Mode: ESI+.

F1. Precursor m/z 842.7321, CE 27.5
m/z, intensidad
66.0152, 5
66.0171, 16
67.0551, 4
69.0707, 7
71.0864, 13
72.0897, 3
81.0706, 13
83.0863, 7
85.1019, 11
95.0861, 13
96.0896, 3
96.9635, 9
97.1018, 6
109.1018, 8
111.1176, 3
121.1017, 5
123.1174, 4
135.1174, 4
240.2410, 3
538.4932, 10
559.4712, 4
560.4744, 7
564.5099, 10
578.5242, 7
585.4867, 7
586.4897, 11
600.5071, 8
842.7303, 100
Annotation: Ion formula C52H98NaO6+; adduct and structure open. Class: Glycerolipids. The selected precursor is its M+1 isotope peak. Estimated probability 0.92. RT 21.4 min.

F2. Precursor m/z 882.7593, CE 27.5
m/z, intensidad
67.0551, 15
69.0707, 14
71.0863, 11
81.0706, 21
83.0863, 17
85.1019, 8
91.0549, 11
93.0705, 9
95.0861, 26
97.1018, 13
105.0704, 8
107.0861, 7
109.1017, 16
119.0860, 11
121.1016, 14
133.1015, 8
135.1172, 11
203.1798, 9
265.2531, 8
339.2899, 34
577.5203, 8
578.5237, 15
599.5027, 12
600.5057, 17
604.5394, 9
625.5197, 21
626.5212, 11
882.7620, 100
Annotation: Best ion formula, uncertain: C55H102NaO6+. The spectrum may be mixed. RT 21.4 min.

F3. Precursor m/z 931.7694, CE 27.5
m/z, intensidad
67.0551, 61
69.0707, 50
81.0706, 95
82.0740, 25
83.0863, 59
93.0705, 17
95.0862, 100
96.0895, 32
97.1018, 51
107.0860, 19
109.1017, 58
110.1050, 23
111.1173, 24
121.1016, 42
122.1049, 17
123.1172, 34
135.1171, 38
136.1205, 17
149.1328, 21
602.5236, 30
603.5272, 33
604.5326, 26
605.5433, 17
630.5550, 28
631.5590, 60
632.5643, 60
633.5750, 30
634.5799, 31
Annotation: Best ion formula, uncertain: C59H104NaO6+. The spectrum may be mixed. RT 21.4 min.
Fragment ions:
111.1173 = C8H15+
109.1017 = C8H13+
107.0860 = C8H11+
97.1018 = C7H13+
95.0862 = C7H11+
93.0705 = C7H9+
83.0863 = C6H11+
81.0706 = C6H9+
69.0707 = C5H9+
67.0551 = C5H7+

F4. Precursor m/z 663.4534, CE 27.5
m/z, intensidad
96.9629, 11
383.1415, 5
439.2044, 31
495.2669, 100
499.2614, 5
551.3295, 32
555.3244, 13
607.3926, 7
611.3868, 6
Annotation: Likely Tris(2,4-di-tert-butylphenyl)phosphate, CC(C)(C)c1ccc(OP(=O)(Oc2ccc(C(C)(C)C)cc2C(C)(C)C)Oc2ccc(C(C)(C)C)cc2C(C)(C)C)c(C(C)(C)C)c1 (C42H63O4P, [M+H]+). Class: Organic phosphoric acids and derivatives. Estimated probability 0.76. RT 21.5 min.
Fragment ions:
607.3926 = C38H56O4P+ loss of C4H8
551.3295 = C34H48O4P+
495.2669 = C30H40O4P+
439.2044 = C26H32O4P+
383.1415 = C22H24O4P+
Candidates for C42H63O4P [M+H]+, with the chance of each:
Tris(2,4-di-tert-butylphenyl)phosphate, CC(C)(C)c1ccc(OP(=O)(Oc2ccc(C(C)(C)C)cc2C(C)(C)C)Oc2ccc(C(C)(C)C)cc2C(C)(C)C)c(C(C)(C)C)c1 0.76
tris(3,5-ditert-butylphenyl) phosphate, CC(C)(C)c1cc(OP(=O)(Oc2cc(C(C)(C)C)cc(C(C)(C)C)c2)Oc2cc(C(C)(C)C)cc(C(C)(C)C)c2)cc(C(C)(C)C)c1 0.04
none of these 0.20

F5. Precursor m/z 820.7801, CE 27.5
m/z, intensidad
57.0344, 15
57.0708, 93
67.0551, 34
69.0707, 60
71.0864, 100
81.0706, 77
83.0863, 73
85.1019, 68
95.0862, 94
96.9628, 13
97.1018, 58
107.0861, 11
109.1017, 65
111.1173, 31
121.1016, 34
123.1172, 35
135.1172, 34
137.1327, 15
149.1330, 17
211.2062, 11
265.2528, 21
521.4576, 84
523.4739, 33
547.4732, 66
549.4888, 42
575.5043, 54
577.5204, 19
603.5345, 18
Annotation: Best ion formula, uncertain: C52H102NO5+. The spectrum may be mixed. RT 21.5 min.
Fragment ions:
577.5204 = C37H69O4+
549.4888 = C35H65O4+
523.4739 = C33H63O4+
521.4576 = C33H61O4+
211.2062 = C14H27O+
111.1173 = C8H15+
109.1017 = C8H13+
107.0861 = C8H11+
97.1018 = C7H13+
95.0862 = C7H11+
85.1019 = C6H13+
83.0863 = C6H11+
81.0706 = C6H9+
71.0864 = C5H11+
69.0707 = C5H9+
67.0551 = C5H7+
57.0708 = C4H9+
57.0344 = C3H5O+

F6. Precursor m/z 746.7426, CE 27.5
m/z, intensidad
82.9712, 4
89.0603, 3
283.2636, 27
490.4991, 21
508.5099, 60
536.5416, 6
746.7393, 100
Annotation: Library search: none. Formula candidates: C49H96NO3+ 0.50. Small ions: 89.0603 C4H9O2+. RT 21.5 min.

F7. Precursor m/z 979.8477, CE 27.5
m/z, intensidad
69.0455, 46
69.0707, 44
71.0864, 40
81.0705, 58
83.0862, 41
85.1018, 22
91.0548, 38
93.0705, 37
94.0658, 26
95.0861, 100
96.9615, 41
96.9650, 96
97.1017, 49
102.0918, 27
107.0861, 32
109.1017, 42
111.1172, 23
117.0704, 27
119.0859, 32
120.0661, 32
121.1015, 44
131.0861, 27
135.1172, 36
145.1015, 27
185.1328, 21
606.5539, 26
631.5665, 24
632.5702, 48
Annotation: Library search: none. No confident formula. Small ions: 145.1015 C11H13+, 131.0861 C10H11+, 120.0661 C4H10NO3+, 119.0859 C9H11+, 117.0704 C9H9+, 111.1172 C8H15+, 109.1017 C8H13+, 107.0861 C8H11+, 102.0918 C5H12NO+, 97.1017 C7H13+, 95.0861 C7H11+, 94.0658 C6H8N+, 93.0705 C7H9+, 91.0548 C7H7+, 85.1018 C6H13+, 83.0862 C6H11+, 81.0705 C6H9+, 71.0864 C5H11+, 69.0707 C5H9+, 69.0455 C3H5N2+. RT 21.5 min.

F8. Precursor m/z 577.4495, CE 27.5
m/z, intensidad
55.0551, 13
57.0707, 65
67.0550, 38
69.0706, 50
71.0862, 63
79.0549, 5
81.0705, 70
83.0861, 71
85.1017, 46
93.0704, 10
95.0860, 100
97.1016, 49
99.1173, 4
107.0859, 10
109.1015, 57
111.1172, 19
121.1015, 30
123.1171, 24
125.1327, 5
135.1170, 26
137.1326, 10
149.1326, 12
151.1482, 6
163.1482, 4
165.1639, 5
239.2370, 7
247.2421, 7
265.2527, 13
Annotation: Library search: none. Formula candidates: C35H61O6+ 0.38. Small ions: 111.1172 C8H15+, 109.1015 C8H13+, 107.0859 C8H11+, 97.1016 C7H13+, 95.0860 C7H11+, 93.0704 C7H9+, 85.1017 C6H13+, 83.0861 C6H11+, 81.0705 C6H9+, 79.0549 C6H7+, 71.0862 C5H11+, 69.0706 C5H9+, 67.0550 C5H7+, 57.0707 C4H9+, 55.0551 C4H7+. The spectrum may be mixed. RT 21.6 min.

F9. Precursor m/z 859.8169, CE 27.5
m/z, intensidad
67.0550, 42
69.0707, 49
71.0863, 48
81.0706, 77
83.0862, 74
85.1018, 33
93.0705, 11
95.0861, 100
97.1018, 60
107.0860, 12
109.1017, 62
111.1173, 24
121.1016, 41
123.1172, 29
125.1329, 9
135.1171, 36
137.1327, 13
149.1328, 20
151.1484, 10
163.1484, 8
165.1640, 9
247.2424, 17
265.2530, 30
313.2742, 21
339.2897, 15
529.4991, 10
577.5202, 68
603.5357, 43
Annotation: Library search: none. No confident formula. Small ions: 165.1640 C12H21+, 163.1484 C12H19+, 151.1484 C11H19+, 125.1329 C9H17+, 111.1173 C8H15+, 109.1017 C8H13+, 107.0860 C8H11+, 97.1018 C7H13+, 95.0861 C7H11+, 93.0705 C7H9+, 85.1018 C6H13+, 83.0862 C6H11+, 81.0706 C6H9+, 71.0863 C5H11+, 69.0707 C5H9+, 67.0550 C5H7+. The spectrum may be mixed. RT 21.6 min.

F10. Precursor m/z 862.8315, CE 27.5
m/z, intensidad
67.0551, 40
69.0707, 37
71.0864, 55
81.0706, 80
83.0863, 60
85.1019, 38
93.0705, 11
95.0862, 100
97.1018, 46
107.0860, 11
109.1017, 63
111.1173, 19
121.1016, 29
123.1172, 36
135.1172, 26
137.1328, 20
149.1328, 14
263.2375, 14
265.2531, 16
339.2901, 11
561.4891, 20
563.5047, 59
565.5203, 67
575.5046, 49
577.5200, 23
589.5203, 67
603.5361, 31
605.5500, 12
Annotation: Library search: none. No confident formula. Small ions: 111.1173 C8H15+, 109.1017 C8H13+, 107.0860 C8H11+, 97.1018 C7H13+, 95.0862 C7H11+, 93.0705 C7H9+, 85.1019 C6H13+, 83.0863 C6H11+, 81.0706 C6H9+, 71.0864 C5H11+, 69.0707 C5H9+, 67.0551 C5H7+. The spectrum may be mixed. RT 21.6 min.

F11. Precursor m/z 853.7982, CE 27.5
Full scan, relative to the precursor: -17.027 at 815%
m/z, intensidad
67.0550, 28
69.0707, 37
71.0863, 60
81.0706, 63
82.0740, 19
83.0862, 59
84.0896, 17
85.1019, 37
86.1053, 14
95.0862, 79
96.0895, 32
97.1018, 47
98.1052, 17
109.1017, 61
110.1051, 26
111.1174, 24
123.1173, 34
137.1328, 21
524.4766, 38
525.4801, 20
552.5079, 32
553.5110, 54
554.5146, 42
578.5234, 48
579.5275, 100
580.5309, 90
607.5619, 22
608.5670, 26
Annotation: Ion formula C52H105N2O6+; adduct and structure open. Another ion of the same compound would help confirm this. Estimated probability 0.95. RT 21.6 min.
Fragment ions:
580.5309 = C36H70NO4+
111.1174 = C8H15+
109.1017 = C8H13+
97.1018 = C7H13+
95.0862 = C7H11+
85.1019 = C6H13+
83.0862 = C6H11+
81.0706 = C6H9+
71.0863 = C5H11+
69.0707 = C5H9+
67.0550 = C5H7+

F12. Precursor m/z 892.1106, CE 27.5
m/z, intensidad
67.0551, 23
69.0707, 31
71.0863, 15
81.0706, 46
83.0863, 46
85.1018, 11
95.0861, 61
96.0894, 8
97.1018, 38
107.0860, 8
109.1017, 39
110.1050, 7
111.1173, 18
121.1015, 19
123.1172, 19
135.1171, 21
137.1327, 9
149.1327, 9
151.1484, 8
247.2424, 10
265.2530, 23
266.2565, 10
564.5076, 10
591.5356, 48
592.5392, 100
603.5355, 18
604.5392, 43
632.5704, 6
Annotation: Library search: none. No confident formula. Small ions: 151.1484 C11H19+, 111.1173 C8H15+, 109.1017 C8H13+, 107.0860 C8H11+, 97.1018 C7H13+, 95.0861 C7H11+, 85.1018 C6H13+, 83.0863 C6H11+, 81.0706 C6H9+, 71.0863 C5H11+, 69.0707 C5H9+, 67.0551 C5H7+. The spectrum may be mixed. RT 21.6 min.

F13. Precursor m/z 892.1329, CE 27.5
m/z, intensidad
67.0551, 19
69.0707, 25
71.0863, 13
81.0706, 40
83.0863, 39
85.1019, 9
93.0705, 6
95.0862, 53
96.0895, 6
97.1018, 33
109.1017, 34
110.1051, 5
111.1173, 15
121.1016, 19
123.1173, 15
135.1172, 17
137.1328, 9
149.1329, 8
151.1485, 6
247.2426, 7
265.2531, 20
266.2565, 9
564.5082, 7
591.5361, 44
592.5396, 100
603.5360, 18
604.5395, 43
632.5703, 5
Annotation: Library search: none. No confident formula. Small ions: 151.1485 C11H19+, 111.1173 C8H15+, 109.1017 C8H13+, 97.1018 C7H13+, 95.0862 C7H11+, 93.0705 C7H9+, 85.1019 C6H13+, 83.0863 C6H11+, 81.0706 C6H9+, 71.0863 C5H11+, 69.0707 C5H9+, 67.0551 C5H7+. The spectrum may be mixed. RT 21.6 min.

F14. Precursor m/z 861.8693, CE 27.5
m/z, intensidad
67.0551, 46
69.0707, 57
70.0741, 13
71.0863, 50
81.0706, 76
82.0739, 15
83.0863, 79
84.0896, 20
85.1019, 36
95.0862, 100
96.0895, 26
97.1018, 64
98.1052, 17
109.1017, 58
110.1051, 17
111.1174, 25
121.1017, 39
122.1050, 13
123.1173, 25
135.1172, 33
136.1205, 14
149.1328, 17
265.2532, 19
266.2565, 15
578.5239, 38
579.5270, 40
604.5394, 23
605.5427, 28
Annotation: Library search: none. No confident formula. Small ions: 111.1174 C8H15+, 109.1017 C8H13+, 97.1018 C7H13+, 95.0862 C7H11+, 85.1019 C6H13+, 83.0863 C6H11+, 81.0706 C6H9+, 71.0863 C5H11+, 69.0707 C5H9+, 67.0551 C5H7+. The spectrum may be mixed. RT 21.7 min.

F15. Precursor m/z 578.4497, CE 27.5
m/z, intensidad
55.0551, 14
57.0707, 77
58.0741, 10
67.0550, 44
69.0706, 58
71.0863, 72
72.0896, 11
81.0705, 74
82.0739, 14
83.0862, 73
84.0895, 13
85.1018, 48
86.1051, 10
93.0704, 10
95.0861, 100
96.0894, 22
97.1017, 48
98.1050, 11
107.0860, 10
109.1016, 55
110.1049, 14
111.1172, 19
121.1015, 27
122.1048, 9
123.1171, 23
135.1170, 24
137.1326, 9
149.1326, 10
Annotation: Best ion formula, uncertain: C33H62NaO6+. The spectrum may be mixed. RT 21.7 min.

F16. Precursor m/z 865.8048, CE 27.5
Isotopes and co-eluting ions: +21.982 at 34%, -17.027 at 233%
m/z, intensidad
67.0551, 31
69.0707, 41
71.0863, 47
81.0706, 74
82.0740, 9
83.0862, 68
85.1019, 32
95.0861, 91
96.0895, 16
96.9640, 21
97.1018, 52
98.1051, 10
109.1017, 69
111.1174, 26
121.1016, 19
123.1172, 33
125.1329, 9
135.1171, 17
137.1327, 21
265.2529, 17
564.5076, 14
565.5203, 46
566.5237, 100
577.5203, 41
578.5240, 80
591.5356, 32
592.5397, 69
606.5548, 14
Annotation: Ion formula C54H106NO6+; adduct and structure open. The selected precursor is its M+1 isotope peak. Estimated probability 0.98. RT 21.7 min.

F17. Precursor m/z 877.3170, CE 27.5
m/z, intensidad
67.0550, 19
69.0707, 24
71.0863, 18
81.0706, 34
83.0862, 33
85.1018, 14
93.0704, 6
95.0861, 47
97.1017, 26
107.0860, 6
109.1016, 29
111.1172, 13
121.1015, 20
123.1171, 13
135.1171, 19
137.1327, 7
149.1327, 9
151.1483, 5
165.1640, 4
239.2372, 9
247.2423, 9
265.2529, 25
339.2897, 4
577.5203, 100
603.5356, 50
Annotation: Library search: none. No confident formula. Small ions: 151.1483 C11H19+, 111.1172 C8H15+, 109.1016 C8H13+, 107.0860 C8H11+, 97.1017 C7H13+, 95.0861 C7H11+, 93.0704 C7H9+, 85.1018 C6H13+, 83.0862 C6H11+, 81.0706 C6H9+, 71.0863 C5H11+, 69.0707 C5H9+, 67.0550 C5H7+. The spectrum may be mixed. RT 21.7 min.

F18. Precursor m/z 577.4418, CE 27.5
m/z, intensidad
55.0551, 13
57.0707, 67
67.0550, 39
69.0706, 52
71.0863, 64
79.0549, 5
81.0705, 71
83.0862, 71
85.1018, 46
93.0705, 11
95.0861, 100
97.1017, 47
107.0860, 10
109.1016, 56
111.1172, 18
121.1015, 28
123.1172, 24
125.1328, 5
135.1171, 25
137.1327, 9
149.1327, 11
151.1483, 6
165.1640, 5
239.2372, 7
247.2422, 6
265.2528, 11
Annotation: Best ion formula, uncertain: C33H62NaO6+. The spectrum may be mixed. RT 21.8 min.
Fragment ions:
239.2372 = C16H31O+
165.1640 = C12H21+
151.1483 = C11H19+
125.1328 = C9H17+
111.1172 = C8H15+
109.1016 = C8H13+
107.0860 = C8H11+
97.1017 = C7H13+
95.0861 = C7H11+
93.0705 = C7H9+
85.1018 = C6H13+
83.0862 = C6H11+
81.0705 = C6H9+
79.0549 = C6H7+
71.0863 = C5H11+
69.0706 = C5H9+
67.0550 = C5H7+
57.0707 = C4H9+
55.0551 = C4H7+

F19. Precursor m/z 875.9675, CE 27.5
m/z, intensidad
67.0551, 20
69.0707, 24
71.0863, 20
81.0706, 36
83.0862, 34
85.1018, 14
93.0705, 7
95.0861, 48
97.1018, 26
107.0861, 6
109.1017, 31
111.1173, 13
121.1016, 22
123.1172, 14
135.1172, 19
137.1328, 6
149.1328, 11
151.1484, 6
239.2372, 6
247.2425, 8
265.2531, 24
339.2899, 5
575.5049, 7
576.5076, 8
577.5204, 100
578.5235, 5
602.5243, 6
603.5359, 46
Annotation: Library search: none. No confident formula. Small ions: 151.1484 C11H19+, 111.1173 C8H15+, 109.1017 C8H13+, 107.0861 C8H11+, 97.1018 C7H13+, 95.0861 C7H11+, 93.0705 C7H9+, 85.1018 C6H13+, 83.0862 C6H11+, 81.0706 C6H9+, 71.0863 C5H11+, 69.0707 C5H9+, 67.0551 C5H7+. The spectrum may be mixed. RT 21.8 min.

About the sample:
Sample origin: Homo sapiens
Mass spectrometer: Thermo Q Exactive Orbitrap
Extract: hexane phase (neutral lipids)
Material: adipose tissue
Clinical group: healthy
This injection: sample source: Abdominal WAT; extraction phase: HEX; chromatography: Reversed phase; Thermo Accucore C18 (150 x 2.1mm,2.6um)
Project: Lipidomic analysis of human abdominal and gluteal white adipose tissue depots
